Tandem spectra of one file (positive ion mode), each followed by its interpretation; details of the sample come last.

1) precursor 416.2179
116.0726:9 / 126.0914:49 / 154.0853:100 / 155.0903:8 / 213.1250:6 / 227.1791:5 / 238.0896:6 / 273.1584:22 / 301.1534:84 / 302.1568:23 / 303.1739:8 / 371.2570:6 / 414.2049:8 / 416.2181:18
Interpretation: The ion is C22H30N3O5+. This scan alone may not settle the call. RT 3.6 min.

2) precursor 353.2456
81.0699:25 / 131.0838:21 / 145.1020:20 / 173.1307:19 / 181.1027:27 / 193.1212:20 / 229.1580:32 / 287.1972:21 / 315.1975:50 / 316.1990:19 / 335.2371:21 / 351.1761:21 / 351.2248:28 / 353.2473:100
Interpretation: Tentative composition C24H33O2+. May be an in-source fragment. Much of the strong signal is not assigned to this ion. RT 3.7 min.

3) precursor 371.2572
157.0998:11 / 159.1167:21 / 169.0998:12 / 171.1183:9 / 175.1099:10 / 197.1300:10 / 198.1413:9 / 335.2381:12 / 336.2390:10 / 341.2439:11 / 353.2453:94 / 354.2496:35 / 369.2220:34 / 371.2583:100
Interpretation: The ion is C24H35O3+. May be an in-source fragment. RT 3.7 min.

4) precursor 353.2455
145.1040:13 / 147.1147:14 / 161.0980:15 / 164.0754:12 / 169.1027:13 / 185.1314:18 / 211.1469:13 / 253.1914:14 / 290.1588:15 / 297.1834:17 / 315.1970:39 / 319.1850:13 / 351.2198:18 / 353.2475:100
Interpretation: Precursor loses C4H8 to 297.1834. RT 3.7 min.

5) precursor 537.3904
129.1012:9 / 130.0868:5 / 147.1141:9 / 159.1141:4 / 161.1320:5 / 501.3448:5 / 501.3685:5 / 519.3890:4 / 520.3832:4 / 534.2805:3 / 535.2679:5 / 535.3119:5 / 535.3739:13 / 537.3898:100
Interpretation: C30H53N2O6+; most likely C30H52N2O6 as [M+H]+. No structure assigned. RT 3.7 min.

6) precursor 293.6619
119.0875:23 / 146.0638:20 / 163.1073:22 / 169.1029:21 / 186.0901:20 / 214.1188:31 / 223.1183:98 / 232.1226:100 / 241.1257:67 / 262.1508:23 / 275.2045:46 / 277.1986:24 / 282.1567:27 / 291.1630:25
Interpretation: Not annotated. RT 3.7 min.

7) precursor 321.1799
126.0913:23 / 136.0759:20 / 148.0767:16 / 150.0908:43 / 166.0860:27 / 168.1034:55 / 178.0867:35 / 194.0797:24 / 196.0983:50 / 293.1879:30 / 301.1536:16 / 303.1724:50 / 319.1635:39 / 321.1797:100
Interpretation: Tentative composition C17H25N2O4+. This scan alone may not settle the call. RT 3.7 min.

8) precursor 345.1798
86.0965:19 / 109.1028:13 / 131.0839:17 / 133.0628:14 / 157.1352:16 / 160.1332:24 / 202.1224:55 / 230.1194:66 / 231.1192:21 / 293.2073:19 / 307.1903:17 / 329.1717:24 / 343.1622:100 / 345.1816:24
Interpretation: The ion is C19H25N2O4+. This scan alone may not settle the call. RT 3.7 min.

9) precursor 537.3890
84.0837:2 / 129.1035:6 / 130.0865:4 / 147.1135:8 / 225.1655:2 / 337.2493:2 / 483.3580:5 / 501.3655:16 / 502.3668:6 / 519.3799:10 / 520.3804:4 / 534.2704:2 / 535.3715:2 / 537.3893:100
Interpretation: The ion is C30H53N2O6+. This scan alone may not settle the call. RT 3.8 min.

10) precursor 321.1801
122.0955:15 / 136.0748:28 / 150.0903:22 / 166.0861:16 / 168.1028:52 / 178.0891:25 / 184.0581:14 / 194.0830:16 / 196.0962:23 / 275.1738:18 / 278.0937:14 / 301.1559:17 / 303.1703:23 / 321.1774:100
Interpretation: Precursor loses H2O to 303.1703. Low-mass fragments fit 168.1028 C9H14NO2+. RT 3.8 min.

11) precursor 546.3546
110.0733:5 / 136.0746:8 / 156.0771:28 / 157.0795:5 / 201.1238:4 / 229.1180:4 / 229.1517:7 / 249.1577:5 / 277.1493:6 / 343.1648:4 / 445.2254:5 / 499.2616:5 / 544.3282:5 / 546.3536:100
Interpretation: The ion is C30H48N3O6+. This scan alone may not settle the call. RT 3.8 min.

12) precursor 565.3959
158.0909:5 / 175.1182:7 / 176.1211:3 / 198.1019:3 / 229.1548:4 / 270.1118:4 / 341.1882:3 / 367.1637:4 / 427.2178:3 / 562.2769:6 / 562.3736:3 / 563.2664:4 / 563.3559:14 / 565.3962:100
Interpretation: Not annotated. RT 3.8 min.

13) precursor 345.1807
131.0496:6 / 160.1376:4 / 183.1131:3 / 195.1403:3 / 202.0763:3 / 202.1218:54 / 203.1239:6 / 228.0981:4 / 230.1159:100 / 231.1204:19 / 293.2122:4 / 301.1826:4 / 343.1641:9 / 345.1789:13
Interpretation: The ion is C19H25N2O4+. This scan alone may not settle the call. RT 3.8 min.

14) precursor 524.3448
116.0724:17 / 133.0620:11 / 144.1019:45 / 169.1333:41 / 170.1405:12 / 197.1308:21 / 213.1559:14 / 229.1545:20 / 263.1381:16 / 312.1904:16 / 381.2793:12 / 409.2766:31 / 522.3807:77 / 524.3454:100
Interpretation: Tentative composition C26H46N5O6+. This scan alone may not settle the call. RT 3.8 min.

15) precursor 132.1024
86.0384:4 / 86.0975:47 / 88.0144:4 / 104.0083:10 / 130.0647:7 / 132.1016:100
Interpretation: C6H14NO2+; most likely C6H13NO2 as [M+H]+. No structure assigned. This scan alone may not settle the call. Estimated probability 0.73. RT 3.8 min.
Fragment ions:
132.1016: C6H14NO2+ (precursor)
86.0975: C5H12N+ (loss of CH2O2)
Possible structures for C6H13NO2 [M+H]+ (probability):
Isoleucine, CCC(C)C(N)C(=O)O (0.21)
Leucine, CC(C)CC(N)C(=O)O (0.04)
other (0.75)

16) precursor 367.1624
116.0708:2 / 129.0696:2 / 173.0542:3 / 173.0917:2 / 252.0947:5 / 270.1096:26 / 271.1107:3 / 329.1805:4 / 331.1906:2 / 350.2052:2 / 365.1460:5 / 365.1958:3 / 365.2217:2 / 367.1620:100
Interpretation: C19H24N2NaO4+; most likely C19H24N2O4 as [M+Na]+. No structure assigned. Estimated probability 0.80. RT 3.8 min.
Fragment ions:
367.1620: C19H24N2NaO4+ (precursor)
270.1096: C14H17NNaO3+ (loss of C5H7NO)
173.0917: C7H13N2O3+
173.0542: C4H10N2NaO4+
129.0696: C10H9+
116.0708: C5H10NO2+
Possible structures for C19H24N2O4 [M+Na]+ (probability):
O=C(O)C1CCCN1C(=O)C1CCN(C(=O)Cc2ccccc2)CC1 (in silico) (0.11)
other (0.89)

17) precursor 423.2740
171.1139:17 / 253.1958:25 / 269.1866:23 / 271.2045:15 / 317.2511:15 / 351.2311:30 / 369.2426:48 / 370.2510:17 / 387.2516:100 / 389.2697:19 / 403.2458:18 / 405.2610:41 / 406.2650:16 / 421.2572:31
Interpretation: The ion is C24H39O6+. RT 3.8 min.

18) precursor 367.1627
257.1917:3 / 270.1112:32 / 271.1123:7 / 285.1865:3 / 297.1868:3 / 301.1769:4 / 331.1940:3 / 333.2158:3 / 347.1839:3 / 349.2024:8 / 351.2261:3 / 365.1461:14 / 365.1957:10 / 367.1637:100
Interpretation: C19H24N2NaO4+; most likely C19H24N2O4 as [M+Na]+. No structure assigned. RT 3.8 min.

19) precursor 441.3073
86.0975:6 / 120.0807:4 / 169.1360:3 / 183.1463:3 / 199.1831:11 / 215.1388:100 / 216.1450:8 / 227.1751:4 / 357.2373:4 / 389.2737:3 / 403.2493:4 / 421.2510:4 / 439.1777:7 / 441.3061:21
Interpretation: C22H41N4O5+; most likely C22H40N4O5 as [M+H]+. No structure assigned. Class: Polypeptides. This scan alone may not settle the call. Estimated probability 0.87. RT 3.8 min.
Fragment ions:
441.3061: C22H41N4O5+ (precursor)
227.1751: C12H23N2O2+
215.1388: C10H19N2O3+
120.0807: C8H10N+
86.0975: C5H12N+
Possible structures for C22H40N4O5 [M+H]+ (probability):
CCC(C)C(NC(=O)C(N)CC(C)C)C(=O)N1CCCC1C(=O)NC(C(=O)O)C(C)C (in silico) (0.04)
CC(C)CC(N)C(=O)NC(CC(C)C)C(=O)N1CCCC1C(=O)NC(C(=O)O)C(C)C (in silico) (0.04)
CCC(C)C(N)C(=O)NC(C(=O)N1CCCC1C(=O)NC(C(=O)O)C(C)C)C(C)CC (in silico) (0.03)
other (0.89)

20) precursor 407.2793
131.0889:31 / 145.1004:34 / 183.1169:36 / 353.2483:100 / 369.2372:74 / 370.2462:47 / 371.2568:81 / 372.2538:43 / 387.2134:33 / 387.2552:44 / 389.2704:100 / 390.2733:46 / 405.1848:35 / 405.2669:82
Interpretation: The ion is C24H39O5+. RT 3.8 min.

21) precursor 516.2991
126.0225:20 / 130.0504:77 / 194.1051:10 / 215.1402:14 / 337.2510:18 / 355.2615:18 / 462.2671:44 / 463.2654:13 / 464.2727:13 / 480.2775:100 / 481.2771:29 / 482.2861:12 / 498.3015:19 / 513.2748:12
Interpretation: C26H46NO7S+; most likely C26H45NO7S as [M+H]+. No structure assigned. Estimated probability 0.81. RT 3.8 min.
Fragment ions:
480.2775: C26H42NO5S+ (loss of 2 H2O)
462.2671: C26H40NO4S+ (loss of 3 H2O)
130.0504: C5H8NO3+
126.0225: C2H8NO3S+
Possible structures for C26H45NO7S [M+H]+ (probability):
taurohyocholic acid, CC(CCC(=O)NCCS(=O)(=O)O)C1CCC2C3C(O)C(O)C4CC(O)CCC4(C)C3CCC12C (0.14)
CC(CCC(=O)NCCS(=O)(=O)O)C1CCC2C3(O)CCC4CC(O)CCC4(C)C3CC(O)C12C (0.06)
CC(CCC(=O)NCCS(=O)(=O)O)C1CCC2C3CC(O)C4CC(O)CCC4(C)C3CC(O)C12C (0.03)
other (0.77)

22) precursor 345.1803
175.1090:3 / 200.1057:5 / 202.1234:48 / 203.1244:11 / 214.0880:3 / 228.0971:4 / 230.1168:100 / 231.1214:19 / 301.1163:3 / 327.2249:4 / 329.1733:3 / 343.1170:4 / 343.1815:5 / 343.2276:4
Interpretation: C19H25N2O4+; most likely C19H24N2O4 as [M+H]+. No structure assigned. This scan alone may not settle the call. Estimated probability 0.84. RT 3.9 min.
Fragment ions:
230.1168: C14H16NO2+
202.1234: C13H16NO+

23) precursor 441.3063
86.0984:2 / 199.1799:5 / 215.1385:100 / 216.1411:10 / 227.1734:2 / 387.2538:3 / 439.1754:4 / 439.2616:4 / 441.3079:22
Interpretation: C22H41N4O5+; most likely C22H40N4O5 as [M+H]+. No structure assigned. This scan alone may not settle the call. Estimated probability 0.90. RT 3.9 min.
Fragment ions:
441.3079: C22H41N4O5+ (precursor)
215.1385: C10H19N2O3+
199.1799: C11H23N2O+
Possible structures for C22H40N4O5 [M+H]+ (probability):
CCC(C)C(NC(=O)C(N)CC(C)C)C(=O)N1CCCC1C(=O)NC(C(=O)O)C(C)C (in silico) (0.04)
CC(C)CC(N)C(=O)NC(CC(C)C)C(=O)N1CCCC1C(=O)NC(C(=O)O)C(C)C (in silico) (0.04)
CCC(C)C(N)C(=O)NC(C(=O)N1CCCC1C(=O)NC(C(=O)O)C(C)C)C(C)CC (in silico) (0.03)
other (0.89)

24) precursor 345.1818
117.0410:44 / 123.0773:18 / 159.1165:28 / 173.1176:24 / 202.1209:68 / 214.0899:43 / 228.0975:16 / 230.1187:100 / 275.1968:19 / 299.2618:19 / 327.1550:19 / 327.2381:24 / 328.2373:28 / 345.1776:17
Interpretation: Tentative composition C19H25N2O4+. This scan alone may not settle the call. RT 3.9 min.

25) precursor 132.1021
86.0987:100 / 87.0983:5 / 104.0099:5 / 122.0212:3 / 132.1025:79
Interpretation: Tentative composition C6H14NO2+. This scan alone may not settle the call. RT 3.9 min.

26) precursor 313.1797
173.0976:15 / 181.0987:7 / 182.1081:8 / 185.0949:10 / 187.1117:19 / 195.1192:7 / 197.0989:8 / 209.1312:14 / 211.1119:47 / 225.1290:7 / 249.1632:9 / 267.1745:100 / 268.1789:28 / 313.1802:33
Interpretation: C20H25O3+; most likely C20H24O3 as [M+H]+. No structure assigned. This scan alone may not settle the call. Estimated probability 0.77. RT 3.9 min.
Fragment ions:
313.1802: C20H25O3+ (precursor)
267.1745: C19H23O+ (loss of CH2O2)
249.1632: C19H21+ (loss of CH2O2 + H2O)
211.1119: C15H15O+
187.1117: C13H15O+

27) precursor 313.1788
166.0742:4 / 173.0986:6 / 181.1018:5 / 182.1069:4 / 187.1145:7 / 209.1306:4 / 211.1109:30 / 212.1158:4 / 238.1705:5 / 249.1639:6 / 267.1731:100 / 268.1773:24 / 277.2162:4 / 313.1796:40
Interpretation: The ion is C20H25O3+. This scan alone may not settle the call. RT 3.9 min.

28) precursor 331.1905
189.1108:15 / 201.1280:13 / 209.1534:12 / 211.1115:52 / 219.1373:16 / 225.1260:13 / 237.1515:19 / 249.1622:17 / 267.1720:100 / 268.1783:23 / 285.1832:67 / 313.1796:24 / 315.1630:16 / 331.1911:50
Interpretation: The ion is C20H27O4+. This scan alone may not settle the call. RT 4.0 min.

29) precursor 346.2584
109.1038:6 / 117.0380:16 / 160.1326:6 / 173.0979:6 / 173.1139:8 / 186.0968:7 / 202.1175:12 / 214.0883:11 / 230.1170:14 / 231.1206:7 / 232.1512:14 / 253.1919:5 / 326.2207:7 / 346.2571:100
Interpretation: Tentative composition C18H36NO5+. This scan alone may not settle the call. RT 4.0 min.

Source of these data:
Source: Mus musculus
MS platform: maXis
This injection: strain: FVB; antibiotics: none; method: reverse phase C18, ESI positive, maXis Impact HD; health: NASH driven HCC, TGFbrko; material: feces; treatment: high-fat diet; extract: ethanol-water (9:1); time: 5 months
Project: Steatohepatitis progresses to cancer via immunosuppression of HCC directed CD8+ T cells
